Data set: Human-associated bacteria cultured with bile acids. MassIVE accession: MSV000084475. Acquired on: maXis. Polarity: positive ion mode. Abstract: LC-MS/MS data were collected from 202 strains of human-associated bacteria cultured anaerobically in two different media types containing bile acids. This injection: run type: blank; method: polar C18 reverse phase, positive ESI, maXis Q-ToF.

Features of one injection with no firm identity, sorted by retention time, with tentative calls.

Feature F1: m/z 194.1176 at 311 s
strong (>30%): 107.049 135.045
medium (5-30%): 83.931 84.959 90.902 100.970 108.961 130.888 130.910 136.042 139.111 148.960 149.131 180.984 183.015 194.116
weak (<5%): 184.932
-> The ion is C11H16NO2+. This scan alone may not settle the call.
Structure candidates, most likely first: 0.13 (4-carboxyphenyl)methyl-trimethylazanium, C[N+](C)(C)Cc1ccc(C(=O)O)cc1 as [M]+ | 0.03 2-phenyl-2-(trimethylazaniumyl)acetate, C[N+](C)(C)C(C(=O)[O-])c1ccccc1 as [M+H]+ | 0.03 C[N+](C)(C)CC(=O)c1ccc(O)cc1 as [M]+ (in silico) | 0.81 not listed

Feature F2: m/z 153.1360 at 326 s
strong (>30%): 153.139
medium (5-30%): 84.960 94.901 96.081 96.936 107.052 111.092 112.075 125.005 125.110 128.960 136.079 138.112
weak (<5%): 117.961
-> No annotation.

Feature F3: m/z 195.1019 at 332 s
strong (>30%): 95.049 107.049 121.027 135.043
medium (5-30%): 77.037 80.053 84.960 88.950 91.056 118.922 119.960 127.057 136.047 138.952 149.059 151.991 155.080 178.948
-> The ion is C11H15O3+. This scan alone may not settle the call.

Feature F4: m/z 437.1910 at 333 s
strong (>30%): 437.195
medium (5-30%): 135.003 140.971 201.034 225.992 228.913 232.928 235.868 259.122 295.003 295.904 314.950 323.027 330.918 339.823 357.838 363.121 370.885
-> Ion formula probably C24H30NaO6+. This scan alone may not settle the call.

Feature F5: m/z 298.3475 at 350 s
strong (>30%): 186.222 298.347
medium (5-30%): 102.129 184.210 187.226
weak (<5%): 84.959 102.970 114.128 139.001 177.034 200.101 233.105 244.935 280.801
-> The ion is C20H44N+. This scan alone may not settle the call.

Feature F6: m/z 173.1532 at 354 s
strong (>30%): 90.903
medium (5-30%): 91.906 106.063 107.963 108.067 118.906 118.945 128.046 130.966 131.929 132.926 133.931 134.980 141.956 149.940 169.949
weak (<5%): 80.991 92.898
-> Ion formula probably C10H21O2+. This scan alone may not settle the call. Some main peaks are unassigned, so the spectrum may be mixed.

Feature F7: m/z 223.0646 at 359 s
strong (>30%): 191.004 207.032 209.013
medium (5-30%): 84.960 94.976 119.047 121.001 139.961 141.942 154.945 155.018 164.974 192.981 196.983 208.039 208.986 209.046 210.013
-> Ion formula probably C9H19S3+. Some main peaks are unassigned, so the spectrum may be mixed.

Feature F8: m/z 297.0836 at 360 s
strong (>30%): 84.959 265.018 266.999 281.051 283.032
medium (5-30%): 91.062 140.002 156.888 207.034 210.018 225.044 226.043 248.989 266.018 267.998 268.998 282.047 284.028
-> Likely siloxane background ion. This scan alone may not settle the call.

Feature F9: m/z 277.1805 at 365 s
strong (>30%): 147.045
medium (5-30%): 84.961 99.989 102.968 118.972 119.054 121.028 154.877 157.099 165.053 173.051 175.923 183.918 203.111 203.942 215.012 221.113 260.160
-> Ion formula probably C17H25O3+. Some main peaks are unassigned, so the spectrum may be mixed.

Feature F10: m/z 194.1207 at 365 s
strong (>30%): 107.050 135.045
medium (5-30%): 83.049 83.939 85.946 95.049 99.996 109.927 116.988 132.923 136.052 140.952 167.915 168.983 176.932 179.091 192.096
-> Not annotated.

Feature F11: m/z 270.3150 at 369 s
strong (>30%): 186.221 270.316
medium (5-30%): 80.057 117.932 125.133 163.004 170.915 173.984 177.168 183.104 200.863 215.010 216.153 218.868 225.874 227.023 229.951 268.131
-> Fragments: 186.221 C12H28N+, 125.133 C9H17+. The ion is C18H40N+.

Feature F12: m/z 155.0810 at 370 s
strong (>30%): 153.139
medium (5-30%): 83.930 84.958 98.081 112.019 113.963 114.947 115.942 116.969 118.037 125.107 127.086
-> Ion formula probably C7H11N2O2+. This scan alone may not settle the call. Some main peaks are unassigned, so the spectrum may be mixed.

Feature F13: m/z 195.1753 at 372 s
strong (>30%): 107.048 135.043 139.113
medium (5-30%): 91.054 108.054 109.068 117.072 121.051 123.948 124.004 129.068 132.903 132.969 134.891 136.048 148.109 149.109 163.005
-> The ion is C13H23O+. This scan alone may not settle the call.

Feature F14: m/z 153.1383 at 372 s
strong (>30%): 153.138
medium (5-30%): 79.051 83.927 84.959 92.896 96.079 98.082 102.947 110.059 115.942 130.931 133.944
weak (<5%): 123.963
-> Ion formula probably C9H17N2+.

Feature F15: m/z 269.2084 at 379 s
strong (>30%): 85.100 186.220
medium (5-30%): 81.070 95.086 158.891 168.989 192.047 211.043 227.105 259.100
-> Fragments with one fitting formula: 85.100 C6H13+.

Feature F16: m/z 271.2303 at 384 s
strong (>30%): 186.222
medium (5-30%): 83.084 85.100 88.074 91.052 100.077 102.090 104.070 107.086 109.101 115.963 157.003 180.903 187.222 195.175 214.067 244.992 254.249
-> Not annotated.

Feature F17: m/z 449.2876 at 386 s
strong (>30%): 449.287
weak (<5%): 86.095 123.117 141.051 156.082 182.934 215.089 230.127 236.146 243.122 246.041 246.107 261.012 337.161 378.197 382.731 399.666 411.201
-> Fragments with one fitting formula: 123.117 C9H15+.

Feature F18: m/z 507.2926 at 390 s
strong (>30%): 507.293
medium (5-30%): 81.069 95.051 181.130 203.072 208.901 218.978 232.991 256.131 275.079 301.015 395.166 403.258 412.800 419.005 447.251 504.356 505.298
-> Ion formula probably C26H44NaO8+. This scan alone may not settle the call.

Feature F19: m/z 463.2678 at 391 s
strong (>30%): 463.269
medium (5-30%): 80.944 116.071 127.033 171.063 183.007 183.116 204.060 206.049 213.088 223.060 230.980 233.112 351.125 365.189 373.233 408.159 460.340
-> Ion formula probably C24H40NaO7+. This scan alone may not settle the call.

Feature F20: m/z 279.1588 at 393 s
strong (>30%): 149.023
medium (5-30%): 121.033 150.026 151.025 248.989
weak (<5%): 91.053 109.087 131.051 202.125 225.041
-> Ion C16H23O4+, likely [M+H]+ of C16H22O4; structure open. Class: Benzene and substituted derivatives.
Structure candidates for C16H22O4 [M+H]+, most likely first: 0.44 Dibutyl phthalate, CCCCOC(=O)c1ccccc1C(=O)OCCCC | 0.10 Diisobutyl phthalate, CC(C)COC(=O)c1ccccc1C(=O)OCC(C)C | 0.46 not listed

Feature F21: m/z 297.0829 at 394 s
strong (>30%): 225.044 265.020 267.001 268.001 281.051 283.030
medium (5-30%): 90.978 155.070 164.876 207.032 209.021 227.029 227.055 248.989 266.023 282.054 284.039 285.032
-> Likely siloxane background ion. This scan alone may not settle the call.

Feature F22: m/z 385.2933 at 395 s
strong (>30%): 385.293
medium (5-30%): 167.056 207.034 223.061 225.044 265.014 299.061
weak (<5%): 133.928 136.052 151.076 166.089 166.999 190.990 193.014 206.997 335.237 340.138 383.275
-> Likely siloxane background ion. This scan alone may not settle the call.

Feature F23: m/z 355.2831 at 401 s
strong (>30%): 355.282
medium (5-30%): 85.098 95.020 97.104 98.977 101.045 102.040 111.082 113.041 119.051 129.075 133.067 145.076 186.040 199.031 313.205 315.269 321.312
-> Ion formula probably C21H39O4+. This scan alone may not settle the call.

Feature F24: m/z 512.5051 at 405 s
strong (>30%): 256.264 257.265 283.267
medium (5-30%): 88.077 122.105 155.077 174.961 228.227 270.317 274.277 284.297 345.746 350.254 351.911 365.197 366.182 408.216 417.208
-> Ion formula probably C32H66NO3+. Some main peaks are unassigned, so the spectrum may be mixed.

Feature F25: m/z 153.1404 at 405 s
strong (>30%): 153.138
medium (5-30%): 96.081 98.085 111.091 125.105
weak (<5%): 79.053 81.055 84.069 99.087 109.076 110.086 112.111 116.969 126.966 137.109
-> Fragments with one fitting formula: 109.076 C6H9N2+, 96.081 C6H10N+.
